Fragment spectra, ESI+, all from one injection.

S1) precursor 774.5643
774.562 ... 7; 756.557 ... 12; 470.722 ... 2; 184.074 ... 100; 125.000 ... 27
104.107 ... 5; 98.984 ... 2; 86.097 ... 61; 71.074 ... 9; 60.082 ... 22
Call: Likely formula C42H80NO9P ([M+H]+, ion C42H81NO9P+). Class: Glycerophospholipids. (p = 0.86). It comes off at 11.4 min.
Peak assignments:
  60.082 = C3H10N+
  86.097 = C5H12N+
  104.107 = C5H14NO+
  125.000 = C2H6O4P+
  184.074 = C5H15NO4P+
  756.557 = C42H79NO8P+
  774.562 = precursor

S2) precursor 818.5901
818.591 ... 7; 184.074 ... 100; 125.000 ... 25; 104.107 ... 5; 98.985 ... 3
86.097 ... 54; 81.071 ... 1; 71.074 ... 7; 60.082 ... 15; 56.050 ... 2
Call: A weak lead: PC 36:2;O2, C44H84NO10P, [M+H]+. (p = 0.68). It comes off at 13.4 min.
Peak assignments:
  60.082 = C3H10N+
  86.097 = C5H12N+
  104.107 = C5H14NO+
  125.000 = C2H6O4P+
  184.074 = C5H15NO4P+
  818.591 = precursor

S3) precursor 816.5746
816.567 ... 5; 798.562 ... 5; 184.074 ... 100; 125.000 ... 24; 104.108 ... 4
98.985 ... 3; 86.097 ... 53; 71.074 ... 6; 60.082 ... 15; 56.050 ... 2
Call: Ion formula probably C44H83NO10P+. Class: Glycerophospholipids. (p = 0.81). It comes off at 11.8 min.
Peak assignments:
  60.082 = C3H10N+
  86.097 = C5H12N+
  125.000 = C2H6O4P+
  184.074 = C5H15NO4P+

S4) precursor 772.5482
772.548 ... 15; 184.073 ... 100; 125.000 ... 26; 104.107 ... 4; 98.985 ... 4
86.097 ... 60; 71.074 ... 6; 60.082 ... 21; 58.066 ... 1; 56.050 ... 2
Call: Likely the lipid PC 34:3;O (C42H78NO9P, [M+H]+). (p = 0.86). It comes off at 13.6 min.
Peak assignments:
  60.082 = C3H10N+
  86.097 = C5H12N+
  98.985 = H4O4P+
  104.107 = C5H14NO+
  125.000 = C2H6O4P+
  184.073 = C5H15NO4P+
  772.548 = precursor

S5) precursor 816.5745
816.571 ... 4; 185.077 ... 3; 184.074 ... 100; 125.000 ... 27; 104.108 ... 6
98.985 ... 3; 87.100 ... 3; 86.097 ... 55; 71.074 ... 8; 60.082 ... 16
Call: Ion formula probably C44H83NO10P+. Class: Glycerophospholipids. (p = 0.81). It comes off at 13.6 min.
Peak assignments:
  60.082 = C3H10N+
  86.097 = C5H12N+
  104.108 = C5H14NO+
  125.000 = C2H6O4P+
  184.074 = C5H15NO4P+
  816.571 = precursor

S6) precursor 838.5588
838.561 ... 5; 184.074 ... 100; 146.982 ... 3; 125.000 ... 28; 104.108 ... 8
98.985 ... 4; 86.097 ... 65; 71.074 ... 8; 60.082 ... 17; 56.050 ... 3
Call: Ion formula probably C44H82NNaO10P+. Another ion of the same compound would help confirm this. (p = 0.56). It comes off at 13.5 min.
Peak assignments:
  60.082 = C3H10N+
  86.097 = C5H12N+
  104.108 = C5H14NO+
  838.561 = precursor

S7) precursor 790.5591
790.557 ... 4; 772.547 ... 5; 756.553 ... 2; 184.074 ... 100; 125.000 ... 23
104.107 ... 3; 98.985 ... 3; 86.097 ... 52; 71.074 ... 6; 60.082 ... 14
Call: A weak lead: PC 34:2;O2, C42H80NO10P, [M+H]+. (p = 0.64). It comes off at 12.5 min.
Peak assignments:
  60.082 = C3H10N+
  86.097 = C5H12N+
  125.000 = C2H6O4P+
  184.074 = C5H15NO4P+
  790.557 = precursor

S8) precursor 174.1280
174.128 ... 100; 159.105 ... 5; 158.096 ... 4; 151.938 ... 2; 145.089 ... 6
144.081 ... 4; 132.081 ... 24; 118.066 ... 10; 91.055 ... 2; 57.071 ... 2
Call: Likely 2,2,4-Trimethyl-1,2-dihydroquinoline, CC1=CC(C)(C)Nc2ccccc21 (C12H15N, [M+H]+). Class: Quinolines and derivatives. (p = 0.86). It comes off at 12.7 min.
Ranked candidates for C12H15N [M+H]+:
  2,2,4-Trimethyl-1,2-dihydroquinoline, CC1=CC(C)(C)Nc2ccccc21, p=0.86
  something else, p=0.14
Peak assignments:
  57.071 = C4H9+
  91.055 = C7H7+
  118.066 = C8H8N+
  132.081 = C9H10N+
  144.081 = C10H10N+
  145.089 = C10H11N+•
  158.096 = C11H12N+
  159.105 = C11H13N+•
  174.128 = precursor

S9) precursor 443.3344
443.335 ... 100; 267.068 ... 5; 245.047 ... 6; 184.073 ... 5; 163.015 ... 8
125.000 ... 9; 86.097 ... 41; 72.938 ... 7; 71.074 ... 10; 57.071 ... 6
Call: No confident match or formula. It comes off at 13.7 min.

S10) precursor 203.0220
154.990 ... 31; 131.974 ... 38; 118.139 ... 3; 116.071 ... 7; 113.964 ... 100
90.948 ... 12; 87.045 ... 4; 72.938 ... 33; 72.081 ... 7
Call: Reads as inorganic or metal-containing ion. (p = 0.80). It comes off at 12.1 min.

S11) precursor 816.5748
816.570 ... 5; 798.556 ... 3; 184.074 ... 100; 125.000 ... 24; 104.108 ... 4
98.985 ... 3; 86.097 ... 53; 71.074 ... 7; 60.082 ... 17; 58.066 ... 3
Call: Ion formula probably C44H83NO10P+. Class: Glycerophospholipids. (p = 0.81). It comes off at 12.6 min.
Peak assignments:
  60.082 = C3H10N+
  86.097 = C5H12N+
  125.000 = C2H6O4P+
  184.074 = C5H15NO4P+
  816.570 = precursor

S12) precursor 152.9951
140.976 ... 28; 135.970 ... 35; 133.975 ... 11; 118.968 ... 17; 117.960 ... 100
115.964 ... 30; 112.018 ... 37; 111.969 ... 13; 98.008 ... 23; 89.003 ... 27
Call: Reads as inorganic or metal-containing ion. (p = 0.80). It comes off at 12.1 min.

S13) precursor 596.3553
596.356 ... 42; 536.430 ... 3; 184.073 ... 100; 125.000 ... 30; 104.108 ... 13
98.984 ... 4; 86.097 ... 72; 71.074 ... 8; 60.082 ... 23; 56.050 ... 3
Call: Likely the lipid PC 20:1;O2 (C28H54NO10P, [M+H]+). (p = 0.78). It comes off at 11.3 min.
Peak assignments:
  60.082 = C3H10N+
  86.097 = C5H12N+
  104.108 = C5H14NO+
  125.000 = C2H6O4P+
  184.073 = C5H15NO4P+
  596.356 = precursor

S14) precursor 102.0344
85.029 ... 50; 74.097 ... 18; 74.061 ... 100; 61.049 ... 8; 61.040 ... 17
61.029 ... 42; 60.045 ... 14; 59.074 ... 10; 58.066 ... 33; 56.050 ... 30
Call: Not annotated. It comes off at 12.9 min.

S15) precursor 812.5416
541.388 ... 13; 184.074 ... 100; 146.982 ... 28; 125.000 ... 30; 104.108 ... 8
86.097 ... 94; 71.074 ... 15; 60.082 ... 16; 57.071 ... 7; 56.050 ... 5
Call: Ion formula probably C42H80NNaO10P+. Class: Glycerophospholipids. (p = 0.52). It comes off at 13.4 min.
Peak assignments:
  56.050 = C3H6N+
  57.071 = C4H9+
  60.082 = C3H10N+
  86.097 = C5H12N+
  104.108 = C5H14NO+
  146.982 = C2H5NaO4P+

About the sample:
Acquired on: Q Exactive
Preparation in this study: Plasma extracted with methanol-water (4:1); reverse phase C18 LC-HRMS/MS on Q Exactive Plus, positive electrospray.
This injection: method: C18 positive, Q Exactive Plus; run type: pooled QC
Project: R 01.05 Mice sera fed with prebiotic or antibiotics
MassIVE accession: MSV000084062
